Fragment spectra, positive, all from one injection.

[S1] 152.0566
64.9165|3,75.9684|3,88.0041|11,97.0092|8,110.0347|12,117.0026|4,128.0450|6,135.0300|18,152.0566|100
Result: Ion formula C5H6N5O+; adduct and structure open. Retention time: 498 s.

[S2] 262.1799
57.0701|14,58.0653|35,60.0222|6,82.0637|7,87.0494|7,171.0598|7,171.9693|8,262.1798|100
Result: Ion formula C16H24NO2+; adduct and structure open. This scan alone may not settle the call. (p = 0.93). Retention time: 499 s.
Structure candidates for C16H25NO3 [M+H-H2O]+, most likely first: 0.24 Axomadol, COc1cccc(C2(O)CC(O)CCC2CN(C)C)c1 | 0.76 none of these
Peak formulas, by exact mass: m/z 262.1798 C16H24NO2+ precursor | m/z 58.0653 C3H8N+ | m/z 57.0701 C4H9+

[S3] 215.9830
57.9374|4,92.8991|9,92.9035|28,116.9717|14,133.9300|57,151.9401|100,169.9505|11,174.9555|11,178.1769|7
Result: Likely inorganic or metal-containing ion. (p = 0.80). Retention time: 500 s.

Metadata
Organism: Mus musculus
Acquired on: Q Exactive
Method: Q Exactive
Material: feces
Strain: C57BL/6J
Title: Hyperglycemic Gut Antibiotic Resilience
Repository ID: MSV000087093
